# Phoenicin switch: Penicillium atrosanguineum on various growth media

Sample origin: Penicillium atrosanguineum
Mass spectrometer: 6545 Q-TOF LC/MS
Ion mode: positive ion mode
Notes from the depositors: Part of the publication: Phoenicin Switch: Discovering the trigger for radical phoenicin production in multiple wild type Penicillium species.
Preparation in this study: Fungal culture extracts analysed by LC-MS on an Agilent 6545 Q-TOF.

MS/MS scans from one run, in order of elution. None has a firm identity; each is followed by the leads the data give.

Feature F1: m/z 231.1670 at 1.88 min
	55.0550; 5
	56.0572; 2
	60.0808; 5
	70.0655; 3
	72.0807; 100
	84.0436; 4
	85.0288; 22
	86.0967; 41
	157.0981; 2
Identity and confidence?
Ion C11H23N2O3+, likely [M+H]+ of C11H22N2O3; structure open. Likely class: Carboxylic acids and derivatives.
Fragment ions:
- 55.0550 = C4H7+ loss of C7H16N2O3
- 60.0808 = C3H10N+ loss of C8H13NO3
- 72.0807 = C4H10N+ loss of C7H13NO3
- 85.0288 = C4H5O2+ loss of C7H18N2O
- 86.0967 = C5H12N+ loss of C6H11NO3

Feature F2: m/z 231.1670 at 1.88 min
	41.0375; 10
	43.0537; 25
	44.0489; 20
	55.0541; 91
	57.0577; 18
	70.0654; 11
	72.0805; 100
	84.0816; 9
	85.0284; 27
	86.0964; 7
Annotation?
No confident formula. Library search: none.

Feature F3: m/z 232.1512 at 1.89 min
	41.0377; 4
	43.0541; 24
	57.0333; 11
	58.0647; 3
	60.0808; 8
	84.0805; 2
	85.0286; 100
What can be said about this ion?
Small ions: 60.0808 C3H10N+. No confident formula. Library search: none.

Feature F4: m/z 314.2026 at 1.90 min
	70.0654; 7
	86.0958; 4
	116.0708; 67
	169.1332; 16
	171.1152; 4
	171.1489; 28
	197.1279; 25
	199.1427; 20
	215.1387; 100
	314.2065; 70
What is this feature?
Small ions: 70.0654 C4H8N+. No confident formula. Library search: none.

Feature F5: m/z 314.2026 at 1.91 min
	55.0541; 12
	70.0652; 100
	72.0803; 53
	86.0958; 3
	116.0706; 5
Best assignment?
Small ions: 72.0803 C4H10N+, 70.0652 C4H8N+, 55.0541 C4H7+. No confident formula. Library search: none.

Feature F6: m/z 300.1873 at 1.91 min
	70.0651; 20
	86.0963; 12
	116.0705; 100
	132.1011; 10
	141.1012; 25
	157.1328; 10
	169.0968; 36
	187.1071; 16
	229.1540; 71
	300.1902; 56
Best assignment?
Small ions: 116.0705 C5H10NO2+, 86.0963 C5H12N+, 70.0651 C4H8N+. No confident formula. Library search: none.

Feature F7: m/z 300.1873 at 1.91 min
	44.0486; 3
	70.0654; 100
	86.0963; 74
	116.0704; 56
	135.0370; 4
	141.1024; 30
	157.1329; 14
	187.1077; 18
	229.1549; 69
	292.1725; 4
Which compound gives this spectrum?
Small ions: 141.1024 C7H13N2O+, 116.0704 C5H10NO2+, 86.0963 C5H12N+, 70.0654 C4H8N+. No confident formula. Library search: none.

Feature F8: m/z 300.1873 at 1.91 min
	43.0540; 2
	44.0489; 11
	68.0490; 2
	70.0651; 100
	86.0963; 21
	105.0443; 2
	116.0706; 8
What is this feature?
Small ions: 86.0963 C5H12N+, 70.0651 C4H8N+, 44.0489 C2H6N+. No confident formula. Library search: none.

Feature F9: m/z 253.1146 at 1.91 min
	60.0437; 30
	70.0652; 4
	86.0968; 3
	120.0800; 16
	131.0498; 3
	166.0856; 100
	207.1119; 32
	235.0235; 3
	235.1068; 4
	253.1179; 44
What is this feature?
Small ions: 60.0437 C2H6NO+. No confident formula. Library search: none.

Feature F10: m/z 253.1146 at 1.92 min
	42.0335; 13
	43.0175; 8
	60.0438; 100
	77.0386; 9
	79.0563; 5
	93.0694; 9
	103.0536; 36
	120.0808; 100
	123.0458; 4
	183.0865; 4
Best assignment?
Small ions: 93.0694 C7H9+, 60.0438 C2H6NO+, 43.0175 C2H3O+, 42.0335 C2H4N+. No confident formula. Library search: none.

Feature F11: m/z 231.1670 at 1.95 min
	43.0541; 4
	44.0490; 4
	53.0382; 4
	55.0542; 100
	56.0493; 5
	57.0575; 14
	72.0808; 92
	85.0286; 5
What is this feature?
No confident formula. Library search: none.

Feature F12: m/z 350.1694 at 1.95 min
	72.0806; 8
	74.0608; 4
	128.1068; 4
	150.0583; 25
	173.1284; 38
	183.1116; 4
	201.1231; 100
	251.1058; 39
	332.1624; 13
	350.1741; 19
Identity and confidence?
Ranked ion formulas (unconfirmed): C17H24N3O5+, score 0.73. If right, neutral C17H23N3O5, [M+H]+. If C17H24N3O5+: main product ions: 201.1231 C9H17N2O3+, 173.1284 C8H17N2O2+, 72.0806 C4H10N+. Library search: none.

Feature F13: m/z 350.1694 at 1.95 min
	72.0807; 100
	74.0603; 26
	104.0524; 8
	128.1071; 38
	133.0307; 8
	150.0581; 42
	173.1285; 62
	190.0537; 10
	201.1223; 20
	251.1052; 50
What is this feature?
Small ions: 74.0603 C3H8NO+, 72.0807 C4H10N+. No confident formula. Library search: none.

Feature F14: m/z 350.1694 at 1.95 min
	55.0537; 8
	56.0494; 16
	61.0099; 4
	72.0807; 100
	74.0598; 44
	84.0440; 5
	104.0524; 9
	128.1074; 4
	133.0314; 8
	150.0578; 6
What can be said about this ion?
Tentative composition C17H24N3O5+. The call may need more than this one scan.
Ranked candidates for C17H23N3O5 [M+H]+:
- 34% Tyr-Pro-Ala, CC(NC(=O)C1CCCN1C(=O)C(N)Cc1ccc(O)cc1)C(=O)O
- 66% other
Fragment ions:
- 55.0537 = C4H7+
- 56.0494 = C3H6N+
- 72.0807 = C4H10N+
- 74.0598 = C3H8NO+
- 84.0440 = C4H6NO+

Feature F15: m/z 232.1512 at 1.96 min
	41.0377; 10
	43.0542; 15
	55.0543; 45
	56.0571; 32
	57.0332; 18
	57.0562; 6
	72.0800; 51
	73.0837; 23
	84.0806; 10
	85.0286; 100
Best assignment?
No confident formula. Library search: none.

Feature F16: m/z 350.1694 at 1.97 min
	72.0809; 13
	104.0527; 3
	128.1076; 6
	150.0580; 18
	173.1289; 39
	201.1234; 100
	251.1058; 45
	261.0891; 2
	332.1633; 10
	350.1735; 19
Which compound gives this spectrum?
Small ions: 128.1076 C7H14NO+, 72.0809 C4H10N+. Ranked ion formulas (unconfirmed): C17H24N3O5+, score 0.37. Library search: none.

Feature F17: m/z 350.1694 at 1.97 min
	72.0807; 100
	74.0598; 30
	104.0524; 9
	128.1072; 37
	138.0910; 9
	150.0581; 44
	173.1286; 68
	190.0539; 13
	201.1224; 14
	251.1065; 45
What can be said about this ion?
Ranked ion formulas (unconfirmed): C17H24N3O5+, score 0.56. If right, neutral C17H23N3O5, [M+H]+. If C17H24N3O5+: main product ions: 201.1224 C9H17N2O3+, 173.1286 C8H17N2O2+, 138.0910 C8H12NO+, 128.1072 C7H14NO+, 74.0598 C3H8NO+, 72.0807 C4H10N+. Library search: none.

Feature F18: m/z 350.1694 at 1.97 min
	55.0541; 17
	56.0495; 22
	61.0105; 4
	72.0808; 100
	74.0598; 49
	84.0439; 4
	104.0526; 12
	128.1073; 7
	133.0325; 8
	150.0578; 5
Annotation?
Small ions: 128.1073 C7H14NO+, 74.0598 C3H8NO+, 72.0808 C4H10N+, 56.0495 C3H6N+, 55.0541 C4H7+. No confident formula. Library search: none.

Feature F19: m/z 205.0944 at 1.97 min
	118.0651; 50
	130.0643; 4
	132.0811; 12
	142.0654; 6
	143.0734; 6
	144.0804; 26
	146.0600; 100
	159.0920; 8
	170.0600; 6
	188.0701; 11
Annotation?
No confident formula. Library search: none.

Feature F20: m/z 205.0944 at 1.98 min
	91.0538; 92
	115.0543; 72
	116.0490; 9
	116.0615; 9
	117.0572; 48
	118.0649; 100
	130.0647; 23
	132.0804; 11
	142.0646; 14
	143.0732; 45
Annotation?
Small ions: 91.0538 C7H7+. No confident formula. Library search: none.

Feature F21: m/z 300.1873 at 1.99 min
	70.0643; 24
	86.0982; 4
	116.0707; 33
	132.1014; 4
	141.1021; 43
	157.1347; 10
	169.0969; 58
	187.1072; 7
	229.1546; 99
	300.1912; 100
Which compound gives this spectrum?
Small ions: 70.0643 C4H8N+. No confident formula. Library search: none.

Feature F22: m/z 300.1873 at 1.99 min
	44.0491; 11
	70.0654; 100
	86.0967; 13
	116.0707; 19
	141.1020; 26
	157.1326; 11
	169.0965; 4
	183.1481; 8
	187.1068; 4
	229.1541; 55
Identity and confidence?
Small ions: 86.0967 C5H12N+, 70.0654 C4H8N+, 44.0491 C2H6N+. No confident formula. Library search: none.

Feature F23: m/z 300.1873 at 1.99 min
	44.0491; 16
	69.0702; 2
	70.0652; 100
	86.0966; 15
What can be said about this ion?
Small ions: 86.0966 C5H12N+, 70.0652 C4H8N+, 44.0491 C2H6N+. No confident formula. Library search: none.

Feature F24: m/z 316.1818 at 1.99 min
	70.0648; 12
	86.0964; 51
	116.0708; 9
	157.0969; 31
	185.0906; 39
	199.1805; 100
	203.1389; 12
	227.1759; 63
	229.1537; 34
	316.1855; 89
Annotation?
Small ions: 116.0708 C5H10NO2+, 86.0964 C5H12N+, 70.0648 C4H8N+. No confident formula. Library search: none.

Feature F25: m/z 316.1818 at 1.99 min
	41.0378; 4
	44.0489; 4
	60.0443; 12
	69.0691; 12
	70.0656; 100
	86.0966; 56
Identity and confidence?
Ranked ion formulas (unconfirmed): C18H23FN3O+, score 0.73. If right, neutral C18H22FN3O, [M+H]+. If C18H23FN3O+: fragments: 86.0966 C5H12N+, 70.0656 C4H8N+, 69.0691 C5H9+, 60.0443 C2H6NO+, 44.0489 C2H6N+. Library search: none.

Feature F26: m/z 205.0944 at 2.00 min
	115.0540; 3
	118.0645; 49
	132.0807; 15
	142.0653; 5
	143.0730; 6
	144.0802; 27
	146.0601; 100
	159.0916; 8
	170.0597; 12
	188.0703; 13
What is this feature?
Ranked ion formulas (unconfirmed): C9H14N2NaO2+, score 0.09. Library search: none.

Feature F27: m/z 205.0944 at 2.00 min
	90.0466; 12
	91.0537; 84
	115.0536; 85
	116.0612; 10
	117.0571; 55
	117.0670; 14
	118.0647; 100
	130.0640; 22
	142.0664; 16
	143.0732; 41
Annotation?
Small ions: 91.0537 C7H7+. No confident formula. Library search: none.

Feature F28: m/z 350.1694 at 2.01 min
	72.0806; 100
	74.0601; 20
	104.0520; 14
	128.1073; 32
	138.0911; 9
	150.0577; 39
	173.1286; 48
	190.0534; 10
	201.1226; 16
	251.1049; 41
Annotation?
Tentative composition C17H24N3O5+. The call may need more than this one scan.
Ranked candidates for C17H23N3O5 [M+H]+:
- 34% Tyr-Pro-Ala, CC(NC(=O)C1CCCN1C(=O)C(N)Cc1ccc(O)cc1)C(=O)O
- 66% other
Fragment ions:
- 72.0806 = C4H10N+
- 74.0601 = C3H8NO+
- 128.1073 = C7H14NO+
- 138.0911 = C8H12NO+
- 173.1286 = C8H17N2O2+ loss of C9H7NO3
- 201.1226 = C9H17N2O3+ loss of C8H7NO2
- 251.1049 = C15H13N3O+•

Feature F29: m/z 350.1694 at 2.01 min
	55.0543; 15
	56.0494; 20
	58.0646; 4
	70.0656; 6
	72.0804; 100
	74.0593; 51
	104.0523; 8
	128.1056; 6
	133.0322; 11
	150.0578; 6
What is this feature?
Tentative composition C17H24N3O5+. The call may need more than this one scan.
Ranked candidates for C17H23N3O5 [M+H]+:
- 34% Tyr-Pro-Ala, CC(NC(=O)C1CCCN1C(=O)C(N)Cc1ccc(O)cc1)C(=O)O
- 66% other
Fragment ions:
- 55.0543 = C4H7+
- 56.0494 = C3H6N+
- 70.0656 = C4H8N+
- 72.0804 = C4H10N+
- 74.0593 = C3H8NO+

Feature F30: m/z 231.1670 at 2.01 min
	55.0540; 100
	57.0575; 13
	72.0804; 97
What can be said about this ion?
No confident formula. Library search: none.
